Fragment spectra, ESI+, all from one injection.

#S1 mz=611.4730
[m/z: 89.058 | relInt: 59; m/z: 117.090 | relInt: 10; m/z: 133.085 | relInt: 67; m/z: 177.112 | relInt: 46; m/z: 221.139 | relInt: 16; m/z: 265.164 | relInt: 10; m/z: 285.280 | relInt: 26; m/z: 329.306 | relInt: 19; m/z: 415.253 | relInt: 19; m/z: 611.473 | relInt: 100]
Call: Likely CCCCCCCCCCCCCCOCCOCCOCCOCCOCCOCCOCCOCCOCCO or a close isomer (C32H66O10, [M+H]+). Class: Organooxygen compounds. Confidence 0.72. It comes off at 423 s.
Candidates for C32H66O10 [M+H]+, with the chance of each: CCCCCCCCCCCCCCOCCOCCOCCOCCOCCOCCOCCOCCOCCO 0.72; other 0.28
Assigned peaks: 117.090 = C6H13O2+; 133.085 = C6H13O3+; 177.112 = C8H17O4+; 221.139 = C10H21O5+; 265.164 = C12H25O6+; 285.280 = C18H37O2+; 329.306 = C20H41O3+; 415.253 = C18H39O10+ loss of C14H28; 611.473 = precursor

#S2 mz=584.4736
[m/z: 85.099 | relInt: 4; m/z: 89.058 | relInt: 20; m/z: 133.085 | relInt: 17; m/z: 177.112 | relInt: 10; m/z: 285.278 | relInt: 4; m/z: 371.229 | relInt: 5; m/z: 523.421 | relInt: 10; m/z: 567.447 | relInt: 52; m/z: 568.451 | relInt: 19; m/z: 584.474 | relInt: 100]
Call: Tentatively CCCCCCCCCCCCCCOCCOCCOCCOCCOCCOCCOCCOCCO or a related isomer (C30H62O9, [M+NH4]+). Class: Organooxygen compounds. Confidence 0.51. It comes off at 426 s.
Candidates for C30H62O9 [M+NH4]+, with the chance of each: CCCCCCCCCCCCCCOCCOCCOCCOCCOCCOCCOCCOCCO 0.51; other 0.49
Assigned peaks: 133.085 = C6H13O3+; 177.112 = C8H17O4+; 285.278 = C18H37O2+; 523.421 = C28H59O8+ loss of C2H7NO; 567.447 = C30H63O9+ loss of NH3; 584.474 = precursor

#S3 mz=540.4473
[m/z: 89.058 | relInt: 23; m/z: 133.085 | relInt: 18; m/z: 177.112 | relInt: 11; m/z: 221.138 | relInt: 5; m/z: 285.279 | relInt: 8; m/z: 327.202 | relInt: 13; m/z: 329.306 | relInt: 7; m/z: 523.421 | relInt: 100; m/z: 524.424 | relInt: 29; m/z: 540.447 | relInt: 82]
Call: Tentative composition C28H62NO8+. A better scan would help confirm this. Confidence 0.73. It comes off at 427 s.
Candidates for C28H58O8 [M+NH4]+, with the chance of each: CCCCCCCCCCCCCCOCCOCCOCCOCCOCCOCCOCCO 0.24; other 0.76
Assigned peaks: 285.279 = C18H37O2+; 327.202 = C14H31O8+; 523.421 = C28H59O8+ loss of NH3; 540.447 = precursor

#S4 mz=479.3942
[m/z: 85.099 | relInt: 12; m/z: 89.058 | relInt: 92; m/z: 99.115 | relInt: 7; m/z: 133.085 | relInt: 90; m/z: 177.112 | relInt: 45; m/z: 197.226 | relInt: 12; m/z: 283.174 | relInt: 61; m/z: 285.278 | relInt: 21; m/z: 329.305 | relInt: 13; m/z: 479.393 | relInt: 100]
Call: Likely formula C26H54O7 ([M+H]+, ion C26H55O7+). Class: Organooxygen compounds. Confidence 0.99. It comes off at 427 s.
Candidates for C26H54O7 [M+H]+, with the chance of each: 3,6,9,12,15,18-Hexaoxadotriacontan-1-ol, CCCCCCCCCCCCCCOCCOCCOCCOCCOCCOCCO 0.47; other 0.53
Assigned peaks: 197.226 = C14H29+; 283.174 = C12H27O7+ loss of C14H28; 285.278 = C18H37O2+ loss of C8H18O5; 329.305 = C20H41O3+ loss of C6H14O4; 479.393 = precursor

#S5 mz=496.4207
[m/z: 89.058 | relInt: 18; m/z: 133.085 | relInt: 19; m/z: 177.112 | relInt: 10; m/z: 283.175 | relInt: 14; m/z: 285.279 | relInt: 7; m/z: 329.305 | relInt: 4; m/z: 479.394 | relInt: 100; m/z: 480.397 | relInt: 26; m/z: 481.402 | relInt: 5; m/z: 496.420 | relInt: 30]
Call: Tentatively 3,6,9,12,15,18-Hexaoxadotriacontan-1-ol, CCCCCCCCCCCCCCOCCOCCOCCOCCOCCOCCO or a related isomer (C26H54O7, [M+NH4]+). Class: Organooxygen compounds. Confidence 0.67. It comes off at 428 s.
Candidates for C26H54O7 [M+NH4]+, with the chance of each: 3,6,9,12,15,18-Hexaoxadotriacontan-1-ol, CCCCCCCCCCCCCCOCCOCCOCCOCCOCCOCCO 0.67; other 0.33
Assigned peaks: 283.175 = C12H27O7+; 479.394 = C26H55O7+ loss of NH3; 496.420 = precursor

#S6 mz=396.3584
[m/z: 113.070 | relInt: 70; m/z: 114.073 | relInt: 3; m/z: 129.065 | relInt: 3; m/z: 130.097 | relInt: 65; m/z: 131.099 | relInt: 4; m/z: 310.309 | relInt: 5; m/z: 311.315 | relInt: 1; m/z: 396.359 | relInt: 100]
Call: Tentative composition C23H46N3O2+. A better scan would help confirm this. Confidence 0.79. It comes off at 429 s.
Assigned peaks: 113.070 = C5H9N2O+; 130.097 = C5H12N3O+; 310.309 = C20H40NO+ loss of C3H6N2O; 396.359 = precursor

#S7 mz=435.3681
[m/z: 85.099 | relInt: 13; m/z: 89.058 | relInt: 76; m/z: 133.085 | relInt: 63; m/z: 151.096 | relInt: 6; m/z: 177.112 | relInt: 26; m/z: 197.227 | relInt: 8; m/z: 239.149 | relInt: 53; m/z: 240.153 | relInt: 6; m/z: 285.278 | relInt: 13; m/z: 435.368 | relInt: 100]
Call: Likely formula C24H50O6 ([M+H]+, ion C24H51O6+). A better scan would help confirm this. Confidence 0.81. It comes off at 429 s.
Candidates for C24H50O6 [M+H]+, with the chance of each: CCCCCCCCCCCCCCOCCOCCOCCOCCOCCO 0.31; CCCCCCCCOCCOCCOCCOCCOCCOCCCCCC 0.14; other 0.55
Assigned peaks: 151.096 = C6H15O4+; 239.149 = C10H23O6+ loss of C14H28; 285.278 = C18H37O2+ loss of C6H14O4; 435.368 = precursor

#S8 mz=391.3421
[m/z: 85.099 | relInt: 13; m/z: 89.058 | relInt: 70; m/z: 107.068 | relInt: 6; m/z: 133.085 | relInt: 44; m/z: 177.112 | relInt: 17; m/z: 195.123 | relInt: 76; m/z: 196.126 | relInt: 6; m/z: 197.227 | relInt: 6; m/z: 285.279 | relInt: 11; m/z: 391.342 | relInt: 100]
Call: Likely formula C22H46O5 ([M+H]+, ion C22H47O5+). A better scan would help confirm this. Confidence 0.77. It comes off at 430 s.
Candidates for C22H46O5 [M+H]+, with the chance of each: 2-[2-[2-(2-tetradecoxyethoxy)ethoxy]ethoxy]ethanol, CCCCCCCCCCCCCCOCCOCCOCCOCCO 0.27; 2-[2-[2-(2-tetradecan-6-yloxyethoxy)ethoxy]ethoxy]ethanol, CCCCCCCCC(CCCCC)OCCOCCOCCOCCO 0.05; 1-[2-[2-[2-(2-hexoxyethoxy)ethoxy]ethoxy]ethoxy]octane, CCCCCCCCOCCOCCOCCOCCOCCCCCC 0.05; 1-[2-[2-[2-(2-heptoxyethoxy)ethoxy]ethoxy]ethoxy]heptane, CCCCCCCOCCOCCOCCOCCOCCCCCCC 0.04; 2-[2-[2-(2-tetradecan-4-yloxyethoxy)ethoxy]ethoxy]ethanol, CCCCCCCCCCC(CCC)OCCOCCOCCOCCO 0.03; other 0.56
Assigned peaks: 195.123 = C8H19O5+ loss of C14H28; 197.227 = C14H29+ loss of C8H18O5; 285.279 = C18H37O2+ loss of C4H10O3; 391.342 = precursor

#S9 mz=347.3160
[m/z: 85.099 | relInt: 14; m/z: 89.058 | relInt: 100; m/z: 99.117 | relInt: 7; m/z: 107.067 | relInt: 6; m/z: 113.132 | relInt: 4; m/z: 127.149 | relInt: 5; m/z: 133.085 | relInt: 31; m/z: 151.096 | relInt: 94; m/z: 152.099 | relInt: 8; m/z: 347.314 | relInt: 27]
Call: The ion is C20H43O4+. A better scan would help confirm this. It comes off at 431 s.

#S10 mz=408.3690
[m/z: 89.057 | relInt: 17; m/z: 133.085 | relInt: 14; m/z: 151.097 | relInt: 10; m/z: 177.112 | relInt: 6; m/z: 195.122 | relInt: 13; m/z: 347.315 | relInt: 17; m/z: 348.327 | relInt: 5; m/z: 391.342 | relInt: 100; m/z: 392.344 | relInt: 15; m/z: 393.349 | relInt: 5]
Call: Tentatively 2-[2-[2-(2-tetradecoxyethoxy)ethoxy]ethoxy]ethanol, CCCCCCCCCCCCCCOCCOCCOCCOCCO or a related isomer (C22H46O5, [M+NH4]+). Confidence 0.62. It comes off at 431 s.
Candidates for C22H46O5 [M+NH4]+, with the chance of each: 2-[2-[2-(2-tetradecoxyethoxy)ethoxy]ethoxy]ethanol, CCCCCCCCCCCCCCOCCOCCOCCOCCO 0.62; other 0.38
Assigned peaks: 151.097 = C6H15O4+; 195.122 = C8H19O5+; 347.315 = C20H43O4+ loss of C2H7NO; 391.342 = C22H47O5+ loss of NH3

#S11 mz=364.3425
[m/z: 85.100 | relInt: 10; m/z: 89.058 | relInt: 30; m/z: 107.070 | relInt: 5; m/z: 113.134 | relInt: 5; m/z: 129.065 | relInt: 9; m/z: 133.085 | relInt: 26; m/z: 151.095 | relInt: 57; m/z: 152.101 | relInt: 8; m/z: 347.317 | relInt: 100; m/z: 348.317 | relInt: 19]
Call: Likely formula C20H42O4 ([M+NH4]+, ion C20H46NO4+). A better scan would help confirm this. Confidence 0.70. It comes off at 431 s.
Candidates for C20H42O4 [M+NH4]+, with the chance of each: 2-[2-(2-tetradecoxyethoxy)ethoxy]ethanol, CCCCCCCCCCCCCCOCCOCCOCCO 0.24; other 0.76
Assigned peaks: 107.070 = C4H11O3+; 151.095 = C6H15O4+; 347.317 = C20H43O4+ loss of NH3

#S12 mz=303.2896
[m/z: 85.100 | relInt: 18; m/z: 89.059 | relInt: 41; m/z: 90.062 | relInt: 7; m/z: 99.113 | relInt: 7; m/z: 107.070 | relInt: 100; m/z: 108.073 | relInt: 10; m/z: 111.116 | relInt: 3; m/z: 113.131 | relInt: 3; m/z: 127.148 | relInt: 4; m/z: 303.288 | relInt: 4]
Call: Tentative composition C18H39O3+. A better scan would help confirm this. Confidence 0.77. It comes off at 432 s.
Candidates for C18H38O3 [M+H]+, with the chance of each: 2-(2-tetradecoxyethoxy)ethanol, CCCCCCCCCCCCCCOCCOCCO 0.10; 2-methoxy-3-tetradecoxypropan-1-ol, CCCCCCCCCCCCCCOCC(CO)OC 0.06; 2-(2-tetradecan-4-yloxyethoxy)ethanol, CCCCCCCCCCC(CCC)OCCOCCO 0.05; 2-(2-tetradecan-7-yloxyethoxy)ethanol, CCCCCCCC(CCCCCC)OCCOCCO 0.03; 2-[2-(8-ethyldodecan-6-yloxy)ethoxy]ethanol, CCCCCC(CC(CC)CCCC)OCCOCCO 0.03; other 0.73
Assigned peaks: 107.070 = C4H11O3+ loss of C14H28; 303.288 = precursor

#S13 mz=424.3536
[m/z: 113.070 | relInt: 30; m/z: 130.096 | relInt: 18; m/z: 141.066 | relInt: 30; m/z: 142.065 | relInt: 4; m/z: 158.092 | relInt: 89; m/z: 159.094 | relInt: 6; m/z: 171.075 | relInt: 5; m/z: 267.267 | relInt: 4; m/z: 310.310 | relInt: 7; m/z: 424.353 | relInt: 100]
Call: Tentative composition C24H46N3O3+. A better scan would help confirm this. Confidence 0.78. It comes off at 437 s.
Assigned peaks: 141.066 = C6H9N2O2+; 142.065 = C10H8N+; 158.092 = C6H12N3O2+; 267.267 = C18H35O+ loss of C6H11N3O2; 310.310 = C20H40NO+ loss of C4H6N2O2; 424.353 = precursor

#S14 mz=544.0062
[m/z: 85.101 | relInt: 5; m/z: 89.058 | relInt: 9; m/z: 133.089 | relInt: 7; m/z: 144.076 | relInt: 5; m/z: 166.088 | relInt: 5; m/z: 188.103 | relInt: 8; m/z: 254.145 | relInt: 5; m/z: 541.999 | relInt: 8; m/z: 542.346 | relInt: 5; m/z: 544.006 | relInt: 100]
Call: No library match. No formula scored well. Low-mass fragments fit 144.076 C5H10N3O2+, 85.101 C6H13+. It comes off at 438 s.

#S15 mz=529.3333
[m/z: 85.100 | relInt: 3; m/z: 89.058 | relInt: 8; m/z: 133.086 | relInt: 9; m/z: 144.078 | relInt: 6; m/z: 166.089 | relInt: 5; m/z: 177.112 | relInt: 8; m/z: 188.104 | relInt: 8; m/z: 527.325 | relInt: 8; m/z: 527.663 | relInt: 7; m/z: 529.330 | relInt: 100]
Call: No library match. No formula scored well. Low-mass fragments fit 133.086 C6H13O3+. It comes off at 438 s.
